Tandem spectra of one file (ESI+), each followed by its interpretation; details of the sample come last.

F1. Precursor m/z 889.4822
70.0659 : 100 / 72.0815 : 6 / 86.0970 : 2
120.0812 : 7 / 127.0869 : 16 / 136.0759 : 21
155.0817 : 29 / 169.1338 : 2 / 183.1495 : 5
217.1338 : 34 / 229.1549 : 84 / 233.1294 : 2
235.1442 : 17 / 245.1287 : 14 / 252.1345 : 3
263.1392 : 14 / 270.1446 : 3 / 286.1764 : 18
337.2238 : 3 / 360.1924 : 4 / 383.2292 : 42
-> [M+H]+ of C46H64N8O10; a weak lead is CCC(C)C(NC(=O)C1CCCN1C(=O)CNC(=O)C1CCCN1C(=O)C(Cc1ccccc1)NC(=O)C1CCCN1C(=O)C(Cc1ccc(O)cc1)NC(=O)C(N)C(C)C)C(=O)O or something close to it. Likely class: Carboxylic acids and derivatives. Retention time: 380 s.
Structure candidates for C46H64N8O10 [M+H]+, most likely first: CCC(C)C(NC(=O)C1CCCN1C(=O)CNC(=O)C1CCCN1C(=O)C(Cc1ccccc1)NC(=O)C1CCCN1C(=O)C(Cc1ccc(O)cc1)NC(=O)C(N)C(C)C)C(=O)O (0.23); CCC(C)C(NC(=O)C1CCCN1C(=O)CNC(=O)C1CCCN1C(=O)C(Cc1ccccc1)NC(=O)C1CCCN1C(=O)C(NC(=O)C(N)Cc1ccc(O)cc1)C(C)C)C(=O)O (in silico) (0.03); none of these (0.74)

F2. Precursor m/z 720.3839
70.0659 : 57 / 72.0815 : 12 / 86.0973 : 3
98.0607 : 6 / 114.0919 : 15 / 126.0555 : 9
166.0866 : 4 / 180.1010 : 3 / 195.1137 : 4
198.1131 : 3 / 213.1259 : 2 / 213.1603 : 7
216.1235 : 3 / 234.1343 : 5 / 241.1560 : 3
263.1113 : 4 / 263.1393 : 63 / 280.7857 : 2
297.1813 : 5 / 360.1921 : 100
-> Best ion formula, uncertain: C35H54N5O11+. A better scan would help confirm this. Retention time: 384 s.

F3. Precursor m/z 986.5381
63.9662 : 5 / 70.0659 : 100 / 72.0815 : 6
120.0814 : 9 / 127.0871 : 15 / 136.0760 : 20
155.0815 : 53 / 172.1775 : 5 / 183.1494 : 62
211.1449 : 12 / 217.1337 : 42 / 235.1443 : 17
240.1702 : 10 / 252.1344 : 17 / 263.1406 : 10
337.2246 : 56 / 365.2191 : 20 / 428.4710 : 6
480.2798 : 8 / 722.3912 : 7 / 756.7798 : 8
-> Main product ions: 337.2246 C17H29N4O3+, 183.1494 C10H19N2O+, 70.0659 C4H8N+. [M+H]+ of C51H71N9O11; a weak lead is CCC(C)C(NC(=O)C1CCCN1C(=O)CNC(=O)C1CCCN1C(=O)C(Cc1ccccc1)NC(=O)C1CCCN1C(=O)C(Cc1ccc(O)cc1)NC(=O)C(N)C(C)C)C(=O)N1CCCC1C(=O)O or something close to it. Retention time: 387 s.
Structure candidates for C51H71N9O11 [M+H]+, most likely first: CCC(C)C(NC(=O)C1CCCN1C(=O)CNC(=O)C1CCCN1C(=O)C(Cc1ccccc1)NC(=O)C1CCCN1C(=O)C(Cc1ccc(O)cc1)NC(=O)C(N)C(C)C)C(=O)N1CCCC1C(=O)O (0.35); none of these (0.65)

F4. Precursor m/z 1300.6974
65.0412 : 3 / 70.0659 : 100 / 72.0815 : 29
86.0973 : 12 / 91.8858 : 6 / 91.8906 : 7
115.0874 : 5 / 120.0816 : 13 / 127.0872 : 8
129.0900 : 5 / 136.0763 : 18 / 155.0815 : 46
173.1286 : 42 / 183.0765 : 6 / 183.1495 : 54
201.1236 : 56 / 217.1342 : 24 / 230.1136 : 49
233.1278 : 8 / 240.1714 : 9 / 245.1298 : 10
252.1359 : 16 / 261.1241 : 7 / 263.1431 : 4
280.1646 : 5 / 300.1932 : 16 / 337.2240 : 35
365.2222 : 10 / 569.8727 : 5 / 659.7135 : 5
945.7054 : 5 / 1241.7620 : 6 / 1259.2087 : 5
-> Best ion formula, uncertain: C64H94N13O16+. Retention time: 388 s.

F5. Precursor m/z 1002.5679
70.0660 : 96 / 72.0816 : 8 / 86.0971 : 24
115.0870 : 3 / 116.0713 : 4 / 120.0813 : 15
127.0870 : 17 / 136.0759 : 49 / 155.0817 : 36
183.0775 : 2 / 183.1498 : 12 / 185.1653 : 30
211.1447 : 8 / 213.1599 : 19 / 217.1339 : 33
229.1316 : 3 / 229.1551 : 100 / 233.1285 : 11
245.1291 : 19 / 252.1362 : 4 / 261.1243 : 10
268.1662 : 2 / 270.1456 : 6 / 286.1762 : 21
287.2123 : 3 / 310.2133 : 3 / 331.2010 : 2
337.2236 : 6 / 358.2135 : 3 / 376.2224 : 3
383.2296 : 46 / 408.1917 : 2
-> Fragment formulas: 229.1551 C11H21N2O3+, 155.0817 C7H11N2O2+, 136.0759 C8H10NO+, 70.0660 C4H8N+. Best ion formula, uncertain: C52H76N9O11+. Retention time: 400 s.

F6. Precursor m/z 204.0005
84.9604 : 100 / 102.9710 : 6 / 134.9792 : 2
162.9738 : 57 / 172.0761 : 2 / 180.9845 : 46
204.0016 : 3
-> Reads as inorganic or metal-containing ion. Retention time: 408 s.

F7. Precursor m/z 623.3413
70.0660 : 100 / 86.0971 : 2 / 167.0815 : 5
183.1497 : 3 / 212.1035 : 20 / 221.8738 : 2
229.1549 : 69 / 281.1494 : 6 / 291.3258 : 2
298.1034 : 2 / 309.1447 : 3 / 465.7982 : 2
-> Peaks explained: 229.1549 C11H21N2O3+, 70.0660 C4H8N+. Best ion formula, uncertain: C29H47N6O9+. Retention time: 415 s.

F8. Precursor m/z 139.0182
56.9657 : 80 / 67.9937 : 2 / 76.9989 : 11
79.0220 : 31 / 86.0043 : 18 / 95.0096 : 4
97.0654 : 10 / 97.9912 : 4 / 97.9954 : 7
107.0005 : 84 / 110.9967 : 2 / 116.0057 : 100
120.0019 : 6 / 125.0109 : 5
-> Reads as calcium adduct ion (CaC4H7N2O+). Retention time: 418 s.

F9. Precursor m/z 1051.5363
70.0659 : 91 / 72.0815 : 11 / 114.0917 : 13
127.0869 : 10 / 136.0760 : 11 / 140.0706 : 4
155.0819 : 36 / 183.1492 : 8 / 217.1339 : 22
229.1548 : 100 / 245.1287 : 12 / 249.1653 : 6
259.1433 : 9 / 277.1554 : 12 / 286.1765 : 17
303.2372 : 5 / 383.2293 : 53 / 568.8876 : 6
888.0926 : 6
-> Low-mass fragments fit 155.0819 C7H11N2O2+, 136.0760 C8H10NO+, 127.0869 C6H11N2O+, 114.0917 C6H12NO+. No confident formula. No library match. Retention time: 421 s.

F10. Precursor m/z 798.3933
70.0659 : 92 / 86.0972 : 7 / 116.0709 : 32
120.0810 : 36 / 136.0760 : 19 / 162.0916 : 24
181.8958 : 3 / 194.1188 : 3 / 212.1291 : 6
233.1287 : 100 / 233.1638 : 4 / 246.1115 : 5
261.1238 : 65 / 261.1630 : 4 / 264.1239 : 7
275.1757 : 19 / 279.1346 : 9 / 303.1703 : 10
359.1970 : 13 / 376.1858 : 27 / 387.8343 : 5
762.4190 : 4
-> Fragments: 261.1238 C14H17N2O3+, 233.1287 C13H17N2O2+, 120.0810 C8H10N+, 70.0659 C4H8N+. Best ion formula, uncertain: C40H56N5O12+. Retention time: 422 s.

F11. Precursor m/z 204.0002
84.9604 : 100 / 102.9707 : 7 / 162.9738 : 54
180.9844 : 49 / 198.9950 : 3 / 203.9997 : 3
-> Reads as inorganic or metal-containing ion. Retention time: 433 s.

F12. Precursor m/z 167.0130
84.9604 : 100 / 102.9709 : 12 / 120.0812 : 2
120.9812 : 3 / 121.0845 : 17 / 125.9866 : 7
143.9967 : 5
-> Reads as inorganic or metal-containing ion. A better scan would help confirm this. Retention time: 435 s.

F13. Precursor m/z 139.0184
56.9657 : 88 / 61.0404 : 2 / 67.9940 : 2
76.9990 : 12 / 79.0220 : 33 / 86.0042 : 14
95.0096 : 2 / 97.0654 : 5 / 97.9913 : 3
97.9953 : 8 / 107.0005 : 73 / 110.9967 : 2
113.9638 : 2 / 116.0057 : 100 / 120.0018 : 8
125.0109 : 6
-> Reads as calcium adduct ion (CaC4H7N2O+). A better scan would help confirm this. Retention time: 452 s.

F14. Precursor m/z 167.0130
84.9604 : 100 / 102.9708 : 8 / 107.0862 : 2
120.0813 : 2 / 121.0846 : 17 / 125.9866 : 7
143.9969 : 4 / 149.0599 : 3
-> Reads as inorganic or metal-containing ion. Retention time: 475 s.

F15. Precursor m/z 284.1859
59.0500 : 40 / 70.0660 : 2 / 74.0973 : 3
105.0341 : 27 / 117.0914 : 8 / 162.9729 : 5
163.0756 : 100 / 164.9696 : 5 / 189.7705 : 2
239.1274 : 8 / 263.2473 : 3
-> Fragment formulas: 105.0341 C7H5O+, 59.0500 C3H7O+. Best ion formula, uncertain: C15H26NO4+. Much of the strong signal is not assigned to this ion. Retention time: 476 s.

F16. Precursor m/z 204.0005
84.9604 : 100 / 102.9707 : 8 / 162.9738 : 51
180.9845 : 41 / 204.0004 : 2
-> Reads as inorganic or metal-containing ion. Retention time: 495 s.

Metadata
Mass spectrometer: Q Exactive
Extract: methanol-water 1:1
Run type: medium control
Method: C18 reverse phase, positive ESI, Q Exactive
Treatment: chemical mixture added
Time: 0 h
Dataset: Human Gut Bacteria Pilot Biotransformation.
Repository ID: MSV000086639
